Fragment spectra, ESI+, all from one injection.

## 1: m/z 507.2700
57.0703 (int. 0.187) C4H9+
69.0703 (int. 0.132) C5H9+
71.0858 (int. 0.132) C5H11+
81.0700 (int. 0.195) C6H9+
83.0857 (int. 0.071) C6H11+
85.1012 (int. 0.071) C6H13+
93.0698 (int. 0.074) C7H9+
95.0857 (int. 0.236) C7H11+
97.1011 (int. 0.034)
104.1068 (int. 0.116)
105.0703 (int. 0.052) C8H9+
107.0857 (int. 0.095) C8H11+
109.1013 (int. 0.210) C8H13+
119.0858 (int. 0.061) C9H11+
121.1011 (int. 0.100)
123.1169 (int. 0.113) C9H15+
126.0219 (int. 0.094)
133.1014 (int. 0.037)
135.1167 (int. 0.136) C10H15+
137.1327 (int. 0.090) C10H17+
147.1170 (int. 0.069) C11H15+
149.1326 (int. 0.083) C11H17+
159.1170 (int. 0.089) C12H15+
161.1326 (int. 0.088) C12H17+
163.1479 (int. 0.054) C12H19+
165.0908 (int. 0.214) C10H13O2+
167.0703 (int. 0.194) C9H11O3+
175.1487 (int. 0.034)
176.9922 (int. 0.459) C3H7NaO5P+
195.0029 (int. 1.000) C3H9NaO6P+
269.0408 (int. 0.063)
313.2729 (int. 0.469) C19H37O3+
314.2766 (int. 0.094)
415.2229 (int. 0.119)
445.3327 (int. 0.159)
507.2687 (int. 0.735) precursor
Best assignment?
Likely the lipid LPG 16:0 (C22H45O9P, [M+Na]+). (p = 0.82). Elutes at 5.5 min.

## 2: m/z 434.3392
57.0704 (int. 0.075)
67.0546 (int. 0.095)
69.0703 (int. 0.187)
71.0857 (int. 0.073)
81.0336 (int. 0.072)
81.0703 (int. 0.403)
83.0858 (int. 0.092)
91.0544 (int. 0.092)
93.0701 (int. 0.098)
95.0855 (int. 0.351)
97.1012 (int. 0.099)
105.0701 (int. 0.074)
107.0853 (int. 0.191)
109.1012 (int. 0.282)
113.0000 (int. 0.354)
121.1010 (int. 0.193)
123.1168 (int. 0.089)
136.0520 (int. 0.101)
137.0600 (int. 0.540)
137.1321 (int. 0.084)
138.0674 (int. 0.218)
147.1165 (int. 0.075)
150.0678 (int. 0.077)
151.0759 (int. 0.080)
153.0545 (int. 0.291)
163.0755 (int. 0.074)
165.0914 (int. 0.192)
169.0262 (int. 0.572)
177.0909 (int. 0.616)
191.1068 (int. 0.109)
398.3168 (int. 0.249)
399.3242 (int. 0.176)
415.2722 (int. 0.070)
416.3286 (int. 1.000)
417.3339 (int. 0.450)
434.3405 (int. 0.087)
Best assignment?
Mass differences fit H2O to 416.3286, 2 H2O to 398.3168. Fragments with one fitting formula: 147.1165 C11H15+, 137.1321 C10H17+, 123.1168 C9H15+, 109.1012 C8H13+, 107.0853 C8H11+, 105.0701 C8H9+, 97.1012 C7H13+, 95.0855 C7H11+, 93.0701 C7H9+, 91.0544 C7H7+, 83.0858 C6H11+, 81.0703 C6H9+, 71.0857 C5H11+, 69.0703 C5H9+, 67.0546 C5H7+, 57.0704 C4H9+. No formula scored well. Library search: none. Elutes at 5.5 min.

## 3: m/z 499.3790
57.0342 (int. 0.008) C3H5O+
57.0704 (int. 0.013) C4H9+
64.9778 (int. 0.007)
67.0545 (int. 0.007) C5H7+
69.0703 (int. 0.007) C5H9+
71.0860 (int. 0.031) C5H11+
73.0288 (int. 0.027) C3H5O2+
81.0701 (int. 0.009) C6H9+
83.0857 (int. 0.009) C6H11+
85.1011 (int. 0.011) C6H13+
87.0442 (int. 0.030) C4H7O2+
89.0598 (int. 0.044)
90.9767 (int. 0.010)
95.0858 (int. 0.032) C7H11+
97.1015 (int. 0.007) C7H13+
98.9843 (int. 0.026)
109.1013 (int. 0.009) C8H13+
111.1171 (int. 0.006) C8H15+
119.0854 (int. 0.009) C9H11+
121.1009 (int. 0.008)
133.0861 (int. 0.011)
133.1015 (int. 0.007) C10H13+
135.1156 (int. 0.006)
147.1161 (int. 0.006) C11H15+
155.0104 (int. 0.013)
173.0209 (int. 0.013)
177.1124 (int. 0.013)
197.1893 (int. 0.007) C13H25O+
205.1228 (int. 0.011) C13H17O2+
208.1909 (int. 0.007)
441.3357 (int. 0.014) C29H45O3+ loss of C3H6O
465.2690 (int. 0.007)
480.3493 (int. 0.008)
481.3641 (int. 0.032)
482.3736 (int. 0.007) C32H50O3+•
499.3795 (int. 1.000) precursor
Best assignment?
Ion formula probably C32H51O4+. (p = 0.78). Elutes at 5.5 min.

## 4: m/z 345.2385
55.0547 (int. 0.041) C4H7+
57.0703 (int. 0.128) C4H9+
60.0448 (int. 0.285)
67.0545 (int. 0.149) C5H7+
69.0702 (int. 0.183) C5H9+
71.0495 (int. 0.039) C4H7O+
71.0858 (int. 0.122) C5H11+
81.0701 (int. 0.233) C6H9+
83.0857 (int. 0.172) C6H11+
89.0597 (int. 0.135)
90.9767 (int. 0.068)
91.0543 (int. 0.048) C7H7+
95.0856 (int. 0.340) C7H11+
97.1014 (int. 0.155) C7H13+
107.0851 (int. 0.059) C8H11+
109.1011 (int. 0.148) C8H13+
111.1165 (int. 0.033) C8H15+
116.0705 (int. 0.046)
121.1012 (int. 0.112)
123.0806 (int. 0.049) C8H11O+
123.1170 (int. 0.060) C9H15+
133.0857 (int. 0.050)
135.0798 (int. 0.036) C9H11O+
135.1169 (int. 0.035) C10H15+
141.1271 (int. 0.063) C9H17O+
159.1193 (int. 0.050)
161.1326 (int. 0.035) C12H17+
165.0908 (int. 0.050) C10H13O2+
175.1472 (int. 0.061) C13H19+
266.2835 (int. 0.145)
279.2314 (int. 0.140)
284.2943 (int. 0.038)
308.2946 (int. 0.050)
326.3055 (int. 0.304)
327.3097 (int. 0.110)
345.2378 (int. 1.000) precursor
Which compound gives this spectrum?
Ion formula probably C20H34NaO3+. This scan alone may not settle the call. (p = 0.77). Elutes at 5.5 min.

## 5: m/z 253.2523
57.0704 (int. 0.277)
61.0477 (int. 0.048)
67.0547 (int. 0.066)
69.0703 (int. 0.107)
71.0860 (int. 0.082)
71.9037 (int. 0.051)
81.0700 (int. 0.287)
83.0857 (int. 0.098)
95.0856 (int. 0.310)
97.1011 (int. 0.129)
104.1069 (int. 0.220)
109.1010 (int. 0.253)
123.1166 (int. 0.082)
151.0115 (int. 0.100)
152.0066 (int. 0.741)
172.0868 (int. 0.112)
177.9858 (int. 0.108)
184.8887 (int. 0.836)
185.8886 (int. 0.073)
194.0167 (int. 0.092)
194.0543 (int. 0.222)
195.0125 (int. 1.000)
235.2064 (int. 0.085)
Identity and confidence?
Composition C17H33O+; not identified further. This scan alone may not settle the call. Much of the strong signal is not assigned to this ion. Elutes at 5.5 min.

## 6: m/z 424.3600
57.0704 (int. 0.236) C4H9+
69.0702 (int. 0.063) C5H9+
71.0858 (int. 0.231) C5H11+
81.0701 (int. 0.093) C6H9+
83.0856 (int. 0.037)
85.1013 (int. 0.176) C6H13+
89.0598 (int. 1.000)
90.0631 (int. 0.044)
93.0701 (int. 0.039)
95.0856 (int. 0.110) C7H11+
97.1013 (int. 0.050) C7H13+
107.0854 (int. 0.067) C8H11+
109.1012 (int. 0.122) C8H13+
111.1169 (int. 0.034)
119.0857 (int. 0.041) C9H11+
121.1012 (int. 0.070)
123.1167 (int. 0.053) C9H15+
133.0859 (int. 0.552)
134.0890 (int. 0.033)
135.1166 (int. 0.057) C10H15+
147.1166 (int. 0.050) C11H15+
149.1323 (int. 0.046) C11H17+
151.0966 (int. 0.044) C6H15O4+
161.1324 (int. 0.038)
165.0912 (int. 0.088) C10H13O2+
175.1481 (int. 0.031)
177.1122 (int. 0.101)
187.1483 (int. 0.032)
195.1226 (int. 0.043) C8H19O5+
239.1488 (int. 0.312) C10H23O6+
240.1523 (int. 0.030)
257.2481 (int. 0.034)
365.1946 (int. 0.055)
407.3343 (int. 0.156) C22H47O6+ loss of NH3
408.3393 (int. 0.043)
Which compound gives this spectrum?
Tentatively Laureth-5, CCCCCCCCCCCCOCCOCCOCCOCCOCCO or a related isomer (C22H46O6, [M+NH4]+). Likely class: Organooxygen compounds. (p = 0.66). Elutes at 5.5 min.
Structure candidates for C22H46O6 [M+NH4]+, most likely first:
- Laureth-5, CCCCCCCCCCCCOCCOCCOCCOCCOCCO: 0.66
- CCCCCC(C)CCCCCOCCOCCOCCOCCOCCO: 0.07
- CCCCCCCCC(C)CCOCCOCCOCCOCCOCCO: 0.06
- CCCCCCC(C)CCCCOCCOCCOCCOCCOCCO: 0.03
- none of these: 0.18

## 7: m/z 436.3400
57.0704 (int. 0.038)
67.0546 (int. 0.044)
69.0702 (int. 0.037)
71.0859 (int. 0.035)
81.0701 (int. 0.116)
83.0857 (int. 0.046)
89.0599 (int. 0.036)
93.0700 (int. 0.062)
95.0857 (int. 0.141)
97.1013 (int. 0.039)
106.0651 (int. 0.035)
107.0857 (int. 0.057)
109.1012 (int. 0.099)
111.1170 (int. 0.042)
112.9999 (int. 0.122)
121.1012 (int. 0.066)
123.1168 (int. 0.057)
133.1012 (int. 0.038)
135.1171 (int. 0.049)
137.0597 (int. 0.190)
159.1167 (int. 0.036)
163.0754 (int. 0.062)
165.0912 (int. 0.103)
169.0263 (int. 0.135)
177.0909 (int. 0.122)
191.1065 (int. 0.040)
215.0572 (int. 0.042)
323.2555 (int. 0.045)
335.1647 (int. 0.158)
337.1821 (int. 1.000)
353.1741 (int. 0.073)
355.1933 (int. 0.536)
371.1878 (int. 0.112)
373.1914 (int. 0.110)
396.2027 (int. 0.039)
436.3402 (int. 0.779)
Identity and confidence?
Ion formula probably C24H47NNaO4+. Much of the strong signal is not assigned to this ion. Elutes at 5.4 min.

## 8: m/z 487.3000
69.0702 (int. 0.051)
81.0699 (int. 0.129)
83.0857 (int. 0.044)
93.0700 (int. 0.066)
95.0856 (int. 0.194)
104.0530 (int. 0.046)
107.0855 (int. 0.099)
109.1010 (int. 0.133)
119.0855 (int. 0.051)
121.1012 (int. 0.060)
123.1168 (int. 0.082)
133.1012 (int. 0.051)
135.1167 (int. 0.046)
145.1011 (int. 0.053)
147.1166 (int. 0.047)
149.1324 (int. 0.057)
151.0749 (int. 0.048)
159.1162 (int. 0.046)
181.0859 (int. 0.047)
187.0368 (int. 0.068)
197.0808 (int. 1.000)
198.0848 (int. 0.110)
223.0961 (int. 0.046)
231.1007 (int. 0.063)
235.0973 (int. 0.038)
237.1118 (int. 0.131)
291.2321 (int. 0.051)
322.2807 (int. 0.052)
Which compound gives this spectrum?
Fragments with one fitting formula: 149.1324 C11H17+, 145.1011 C11H13+, 133.1012 C10H13+, 123.1168 C9H15+, 119.0855 C9H11+, 109.1010 C8H13+, 107.0855 C8H11+, 95.0856 C7H11+, 93.0700 C7H9+, 81.0699 C6H9+, 69.0702 C5H9+. Candidate ion formulas, none certain: C24H43N2O8+, score 0.21. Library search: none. Elutes at 5.6 min.

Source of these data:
Species: Mus musculus
Acquired on: Q Exactive
Preparation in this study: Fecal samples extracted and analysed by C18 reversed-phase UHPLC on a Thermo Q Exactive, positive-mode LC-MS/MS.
Medium: high-fat diet
Time: day 4 of sleep disruption
Latitude and longitude as deposited: 42.06 N, 87.67 W
Material: feces
Method: C18 RP UHPLC, Q Exactive, positive mode
Treatment: control (no sleep disruption)
Strain: C57BL/6N
Study: ONR MouseStudy
Keywords: Sleep Disruption
